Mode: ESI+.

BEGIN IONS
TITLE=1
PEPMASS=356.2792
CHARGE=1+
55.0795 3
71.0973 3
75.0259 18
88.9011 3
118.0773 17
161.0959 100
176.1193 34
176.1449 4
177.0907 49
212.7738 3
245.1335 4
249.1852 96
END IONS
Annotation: Tentatively 1,4-bis(2-tert-butylperoxypropan-2-yl)benzene, CC(C)(C)OOC(C)(C)c1ccc(C(C)(C)OOC(C)(C)C)cc1 (C20H34O4, [M+NH4]+). (p = 0.56). RT 11.2 min.
Candidates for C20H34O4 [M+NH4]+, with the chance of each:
- 1,4-bis(2-tert-butylperoxypropan-2-yl)benzene, CC(C)(C)OOC(C)(C)c1ccc(C(C)(C)OOC(C)(C)C)cc1, p=56%
- not listed, p=44%
Peak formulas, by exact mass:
- 118.0773 = C9H10+•
- 161.0959 = C11H13O+
- 176.1193 = C12H16O+•
- 177.0907 = C11H13O2+

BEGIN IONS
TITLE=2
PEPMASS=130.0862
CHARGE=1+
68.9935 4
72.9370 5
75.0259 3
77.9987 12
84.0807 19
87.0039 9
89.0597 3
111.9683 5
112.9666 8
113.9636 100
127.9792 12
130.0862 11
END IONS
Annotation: Likely formula C6H11NO2 ([M+H]+, ion C6H12NO2+). Much of the strong signal is not assigned to this ion. RT 11.2 min.

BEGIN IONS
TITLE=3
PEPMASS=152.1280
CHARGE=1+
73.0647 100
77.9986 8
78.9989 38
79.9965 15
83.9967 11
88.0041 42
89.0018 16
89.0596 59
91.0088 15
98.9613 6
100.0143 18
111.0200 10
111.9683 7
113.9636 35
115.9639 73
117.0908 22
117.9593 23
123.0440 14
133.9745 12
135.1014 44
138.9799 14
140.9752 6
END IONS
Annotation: Tentatively 2-(2-Ethoxyethoxy)ethanol, CCOCCOCCO (C6H14O3, [M+NH4]+). Much of the strong signal is not assigned to this ion. RT 11.2 min.

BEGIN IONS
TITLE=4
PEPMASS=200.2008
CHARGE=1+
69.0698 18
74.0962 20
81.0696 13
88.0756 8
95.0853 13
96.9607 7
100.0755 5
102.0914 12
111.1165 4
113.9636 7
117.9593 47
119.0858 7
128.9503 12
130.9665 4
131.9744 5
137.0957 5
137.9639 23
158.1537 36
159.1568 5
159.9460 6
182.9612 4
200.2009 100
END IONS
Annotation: Likely formula C12H25NO ([M+H]+, ion C12H26NO+). (p = 0.73). RT 11.2 min.
Candidates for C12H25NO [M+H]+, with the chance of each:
- N,N-diethyloctanamide, CCCCCCCC(=O)N(CC)CC, p=10%
- Dodecanamide, CCCCCCCCCCCC(N)=O, p=5%
- not listed, p=85%
Peak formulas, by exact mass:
- 69.0698 = C5H9+
- 74.0962 = C4H12N+
- 81.0696 = C6H9+
- 88.0756 = C4H10NO+
- 95.0853 = C7H11+
- 100.0755 = C5H10NO+
- 102.0914 = C5H12NO+
- 111.1165 = C8H15+
- 158.1537 = C9H20NO+
- 200.2009 = C12H26NO+ (precursor)

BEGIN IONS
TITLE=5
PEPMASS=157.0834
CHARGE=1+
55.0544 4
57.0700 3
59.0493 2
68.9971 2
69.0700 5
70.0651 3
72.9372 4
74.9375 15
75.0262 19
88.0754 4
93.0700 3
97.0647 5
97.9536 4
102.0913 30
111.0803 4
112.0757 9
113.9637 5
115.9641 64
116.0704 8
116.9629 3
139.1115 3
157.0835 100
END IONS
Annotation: Tentative composition C6H14NaO3+. This spectrum alone may not be enough to confirm it. Much of the strong signal is not assigned to this ion. RT 11.2 min.

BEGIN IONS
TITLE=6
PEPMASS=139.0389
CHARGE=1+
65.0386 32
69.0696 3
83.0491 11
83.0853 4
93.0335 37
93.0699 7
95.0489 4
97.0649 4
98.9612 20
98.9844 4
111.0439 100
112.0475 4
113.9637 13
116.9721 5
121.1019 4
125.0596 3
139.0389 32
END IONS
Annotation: Tentatively 3,4-Dihydroxybenzaldehyde, O=Cc1ccc(O)c(O)c1 (C7H6O3, [M+H]+). (p = 0.59). RT 11.2 min.
Candidates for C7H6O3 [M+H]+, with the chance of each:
- 3,4-Dihydroxybenzaldehyde, O=Cc1ccc(O)c(O)c1, p=59%
- 2,3-Dihydroxybenzaldehyde, O=Cc1cccc(O)c1O, p=6%
- 2,5-Dihydroxybenzaldehyde, O=Cc1cc(O)ccc1O, p=4%
- not listed, p=31%
Peak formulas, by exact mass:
- 65.0386 = C5H5+
- 83.0491 = C5H7O+
- 93.0335 = C6H5O+
- 111.0439 = C6H7O2+
- 139.0389 = C7H7O3+ (precursor)

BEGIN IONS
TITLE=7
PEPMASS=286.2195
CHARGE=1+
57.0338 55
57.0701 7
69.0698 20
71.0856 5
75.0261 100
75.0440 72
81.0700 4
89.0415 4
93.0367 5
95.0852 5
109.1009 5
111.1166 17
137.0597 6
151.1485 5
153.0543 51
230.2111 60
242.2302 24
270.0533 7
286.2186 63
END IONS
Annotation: Neutral losses: CO2 to 242.2302. By mass alone: 111.1166 C8H15+, 109.1009 C8H13+, 95.0852 C7H11+, 75.0440 C3H7O2+, 69.0698 C5H9+, 57.0701 C4H9+, 57.0338 C3H5O+. No confident formula. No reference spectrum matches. RT 11.2 min.

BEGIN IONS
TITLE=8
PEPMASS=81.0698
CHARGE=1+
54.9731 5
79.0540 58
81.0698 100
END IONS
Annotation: Composition C6H9+; not identified further. Possibly formed in the source. RT 11.2 min.

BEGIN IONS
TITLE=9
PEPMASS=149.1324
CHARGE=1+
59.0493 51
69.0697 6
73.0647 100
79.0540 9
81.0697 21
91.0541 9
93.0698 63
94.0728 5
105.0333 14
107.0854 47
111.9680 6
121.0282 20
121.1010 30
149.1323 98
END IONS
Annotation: Composition C11H17+; not identified further. RT 11.2 min.

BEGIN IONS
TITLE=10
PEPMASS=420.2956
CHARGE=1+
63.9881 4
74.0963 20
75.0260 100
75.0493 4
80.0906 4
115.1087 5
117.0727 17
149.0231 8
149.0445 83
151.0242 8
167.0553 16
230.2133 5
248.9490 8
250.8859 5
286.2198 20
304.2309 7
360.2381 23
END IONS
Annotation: By mass alone: 149.0445 C5H9O5+, 74.0963 C4H12N+. No confident formula. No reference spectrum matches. RT 11.3 min.

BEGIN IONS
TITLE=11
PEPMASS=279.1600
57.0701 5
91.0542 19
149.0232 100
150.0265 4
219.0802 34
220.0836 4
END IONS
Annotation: By mass alone: 91.0542 C7H7+, 57.0701 C4H9+. Often a marker: 91.0542 (benzyl or tropylium); isomers are possible. No confident formula. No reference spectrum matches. RT 11.3 min.

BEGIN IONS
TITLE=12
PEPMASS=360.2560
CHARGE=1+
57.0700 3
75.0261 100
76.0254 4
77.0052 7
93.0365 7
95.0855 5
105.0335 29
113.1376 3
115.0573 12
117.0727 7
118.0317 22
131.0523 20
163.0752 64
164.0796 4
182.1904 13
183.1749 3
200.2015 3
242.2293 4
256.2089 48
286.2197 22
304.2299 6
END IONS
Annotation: Ranked ion formulas (unconfirmed): C19H38NO3S+ (score 0.83, explains 87%). If right, neutral C19H37NO3S, [M+H]+. Under C19H38NO3S+: assigned ions: 304.2299 C16H34NO2S+, 286.2197 C16H32NOS+, 256.2089 C15H30NS+, 182.1904 C12H24N+, 163.0752 C10H11O2+, 131.0523 C6H11OS+, 118.0317 C4H8NOS+, 117.0727 C6H13S+, 115.0573 C6H11S+, 105.0335 C7H5O+, 95.0855 C7H11+, 93.0365 C3H9OS+, 77.0052 C2H5OS+, 75.0261 C3H7S+. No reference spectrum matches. RT 11.3 min.

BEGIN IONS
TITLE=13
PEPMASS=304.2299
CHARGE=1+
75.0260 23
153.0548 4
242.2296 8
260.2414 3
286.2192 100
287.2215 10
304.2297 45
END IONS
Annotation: Neutral losses: H2O to 286.2192. Ranked ion formulas (unconfirmed): C16H34NO2S+ (score 0.47, explains 61%). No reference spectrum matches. RT 11.3 min.

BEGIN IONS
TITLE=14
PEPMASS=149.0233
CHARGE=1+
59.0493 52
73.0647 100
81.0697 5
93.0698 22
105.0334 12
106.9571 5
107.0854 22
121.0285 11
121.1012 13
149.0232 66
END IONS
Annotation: Tentative composition C8H5O3+. This scan alone may not settle the call. Much of the strong signal is not assigned to this ion. RT 11.3 min.

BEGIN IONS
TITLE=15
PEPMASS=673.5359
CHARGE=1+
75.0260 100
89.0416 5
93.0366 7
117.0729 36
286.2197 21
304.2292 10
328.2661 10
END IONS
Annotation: Ranked ion formulas (unconfirmed): C38H77N2O3S2+ (score 0.11, explains 97%). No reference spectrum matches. RT 11.3 min.

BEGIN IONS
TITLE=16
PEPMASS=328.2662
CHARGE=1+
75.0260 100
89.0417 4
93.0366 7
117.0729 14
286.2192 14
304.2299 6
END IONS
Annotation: Neutral losses: C3H6 to 286.2192. Ranked ion formulas (unconfirmed): C19H38NOS+ (score 0.29, explains 74%). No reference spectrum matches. RT 11.4 min.

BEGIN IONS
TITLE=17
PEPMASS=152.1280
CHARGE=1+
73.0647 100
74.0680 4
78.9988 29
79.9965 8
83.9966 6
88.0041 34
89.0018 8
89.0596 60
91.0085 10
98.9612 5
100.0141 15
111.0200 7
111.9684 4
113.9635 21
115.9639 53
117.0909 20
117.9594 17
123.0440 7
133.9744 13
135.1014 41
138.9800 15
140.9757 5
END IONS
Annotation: Tentatively 2-(2-Ethoxyethoxy)ethanol, CCOCCOCCO (C6H14O3, [M+NH4]+). Class: Organooxygen compounds. (p = 0.58). RT 11.4 min.
Candidates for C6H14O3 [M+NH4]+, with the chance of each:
- 2-(2-Ethoxyethoxy)ethanol, CCOCCOCCO, p=58%
- not listed, p=42%
Peak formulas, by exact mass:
- 73.0647 = C4H9O+
- 89.0596 = C4H9O2+
- 117.0909 = C6H13O2+
- 135.1014 = C6H15O3+

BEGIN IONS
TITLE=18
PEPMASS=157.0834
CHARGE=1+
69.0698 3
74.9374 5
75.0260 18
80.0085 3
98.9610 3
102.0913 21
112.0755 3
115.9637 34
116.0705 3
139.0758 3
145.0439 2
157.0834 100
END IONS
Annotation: By mass alone: 116.0705 C5H10NO2+, 112.0755 C6H10NO+. No confident formula. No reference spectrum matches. RT 11.4 min.

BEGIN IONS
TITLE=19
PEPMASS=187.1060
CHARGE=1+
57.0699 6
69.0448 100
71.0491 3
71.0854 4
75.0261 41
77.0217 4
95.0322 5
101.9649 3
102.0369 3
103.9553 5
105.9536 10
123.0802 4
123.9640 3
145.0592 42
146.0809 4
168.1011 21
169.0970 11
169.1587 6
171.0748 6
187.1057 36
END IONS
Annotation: Neutral losses: C3H6 to 145.0592. By mass alone: 169.0970 C8H13N2O2+, 69.0448 C3H5N2+, 57.0699 C4H9+. No confident formula. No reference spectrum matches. RT 11.4 min.

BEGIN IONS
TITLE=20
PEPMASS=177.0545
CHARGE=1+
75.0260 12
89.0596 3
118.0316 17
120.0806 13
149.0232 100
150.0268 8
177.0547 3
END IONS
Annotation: Neutral losses: C2H4 to 149.0232. Ranked ion formulas (unconfirmed): C10H9O3+ (score 0.60, explains 49%). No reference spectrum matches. RT 11.4 min.

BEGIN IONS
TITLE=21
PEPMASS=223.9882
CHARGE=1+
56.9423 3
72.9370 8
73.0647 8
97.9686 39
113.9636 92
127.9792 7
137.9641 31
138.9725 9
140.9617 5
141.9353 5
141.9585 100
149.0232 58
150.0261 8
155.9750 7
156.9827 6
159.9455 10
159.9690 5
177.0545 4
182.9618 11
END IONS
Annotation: Reads as inorganic or metal-containing ion. (p = 0.80). RT 11.4 min.

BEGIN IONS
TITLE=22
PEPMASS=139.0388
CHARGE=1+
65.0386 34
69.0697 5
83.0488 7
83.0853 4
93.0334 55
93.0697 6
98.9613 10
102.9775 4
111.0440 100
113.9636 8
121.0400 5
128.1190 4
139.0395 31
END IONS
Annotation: Tentatively 3,4-Dihydroxybenzaldehyde, O=Cc1ccc(O)c(O)c1 (C7H6O3, [M+H]+). (p = 0.58). RT 11.4 min.
Candidates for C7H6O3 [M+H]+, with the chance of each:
- 3,4-Dihydroxybenzaldehyde, O=Cc1ccc(O)c(O)c1, p=58%
- 2,3-Dihydroxybenzaldehyde, O=Cc1cccc(O)c1O, p=6%
- 2,5-Dihydroxybenzaldehyde, O=Cc1cc(O)ccc1O, p=4%
- not listed, p=32%
Peak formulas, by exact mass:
- 65.0386 = C5H5+
- 83.0488 = C5H7O+
- 93.0334 = C6H5O+
- 111.0440 = C6H7O2+
- 139.0395 = C7H7O3+ (precursor)

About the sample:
Organisms in the study include: Bacteria, Fungi
Mass spectrometer: Q Exactive Plus
Method: reverse phase LC-MS/MS, Q Exactive Plus
Material: wood shavings extract
Extract: 50% methanol soak
Project: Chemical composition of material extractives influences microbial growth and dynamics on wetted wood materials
Tags: metabolomics, built environment, wood
Repository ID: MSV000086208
